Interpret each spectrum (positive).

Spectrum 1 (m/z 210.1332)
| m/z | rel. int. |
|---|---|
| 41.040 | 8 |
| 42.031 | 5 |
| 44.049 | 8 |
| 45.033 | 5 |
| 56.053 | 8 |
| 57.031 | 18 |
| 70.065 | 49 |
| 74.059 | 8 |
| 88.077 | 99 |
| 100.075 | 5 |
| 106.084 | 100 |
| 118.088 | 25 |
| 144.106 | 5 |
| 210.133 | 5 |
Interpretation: Ion formula probably C8H20NO5+. This scan alone may not settle the call. Some main peaks are unassigned, so the spectrum may be mixed. It comes off at 2.7 min.

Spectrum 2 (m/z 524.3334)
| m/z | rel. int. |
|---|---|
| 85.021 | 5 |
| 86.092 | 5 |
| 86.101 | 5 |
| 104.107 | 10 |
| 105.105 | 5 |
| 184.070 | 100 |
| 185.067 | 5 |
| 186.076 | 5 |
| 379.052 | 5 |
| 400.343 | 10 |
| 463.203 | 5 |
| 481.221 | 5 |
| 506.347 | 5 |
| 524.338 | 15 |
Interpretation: The ion is C25H51NO8P+. This scan alone may not settle the call. The spectrum may be mixed. It comes off at 2.7 min.

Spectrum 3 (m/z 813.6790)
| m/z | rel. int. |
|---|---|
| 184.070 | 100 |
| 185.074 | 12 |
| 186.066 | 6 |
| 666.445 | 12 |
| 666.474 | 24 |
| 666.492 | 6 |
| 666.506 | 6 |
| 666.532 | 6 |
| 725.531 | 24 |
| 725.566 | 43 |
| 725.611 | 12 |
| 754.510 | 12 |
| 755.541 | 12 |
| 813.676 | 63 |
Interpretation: The ion is C47H94N2O6P+. This scan alone may not settle the call. It comes off at 2.7 min.

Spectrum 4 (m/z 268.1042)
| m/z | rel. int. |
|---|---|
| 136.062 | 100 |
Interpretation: Likely Adenosine, Nc1ncnc2c1ncn2C1OC(CO)C(O)C1O (C10H13N5O4, [M+H]+). (p = 0.84). It comes off at 2.7 min.
Peak assignments: 136.062: C5H6N5+ protonated adenine
Chance of each structure for C10H13N5O4 [M+H]+: 0.84 Adenosine, Nc1ncnc2c1ncn2C1OC(CO)C(O)C1O | 0.16 other

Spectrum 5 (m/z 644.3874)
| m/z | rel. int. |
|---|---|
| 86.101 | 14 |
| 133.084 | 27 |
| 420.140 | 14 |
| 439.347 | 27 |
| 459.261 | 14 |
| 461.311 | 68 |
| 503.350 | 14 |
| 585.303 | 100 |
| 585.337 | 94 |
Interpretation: The ion is C31H60NNaO9P+. This ion alone may not settle the call. It comes off at 2.7 min.

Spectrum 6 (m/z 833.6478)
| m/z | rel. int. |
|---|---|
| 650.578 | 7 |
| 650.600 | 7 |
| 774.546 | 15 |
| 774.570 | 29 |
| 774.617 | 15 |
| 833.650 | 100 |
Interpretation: Probably SM 42:3;O2, C47H91N2O6P, as [M+Na]+. (p = 0.75). It comes off at 2.7 min.
Peak assignments: 833.650: C47H91N2NaO6P+ precursor | 774.570: C44H82NNaO6P+

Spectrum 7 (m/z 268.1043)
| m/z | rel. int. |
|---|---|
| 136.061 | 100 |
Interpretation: Likely Adenosine, Nc1ncnc2c1ncn2C1OC(CO)C(O)C1O (C10H13N5O4, [M+H]+). (p = 0.78). It comes off at 2.7 min.
Chance of each structure for C10H13N5O4 [M+H]+: 0.78 Adenosine, Nc1ncnc2c1ncn2C1OC(CO)C(O)C1O | 0.22 other

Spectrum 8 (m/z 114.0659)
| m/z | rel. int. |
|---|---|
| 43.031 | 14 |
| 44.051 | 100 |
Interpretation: The ion is C4H8N3O+. Possibly formed in the source. Some main peaks are unassigned, so the spectrum may be mixed. It comes off at 2.7 min.

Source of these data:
Sample origin: Homo sapiens
Mass spectrometer: ABI Sciex 6600 TripleTOF
Study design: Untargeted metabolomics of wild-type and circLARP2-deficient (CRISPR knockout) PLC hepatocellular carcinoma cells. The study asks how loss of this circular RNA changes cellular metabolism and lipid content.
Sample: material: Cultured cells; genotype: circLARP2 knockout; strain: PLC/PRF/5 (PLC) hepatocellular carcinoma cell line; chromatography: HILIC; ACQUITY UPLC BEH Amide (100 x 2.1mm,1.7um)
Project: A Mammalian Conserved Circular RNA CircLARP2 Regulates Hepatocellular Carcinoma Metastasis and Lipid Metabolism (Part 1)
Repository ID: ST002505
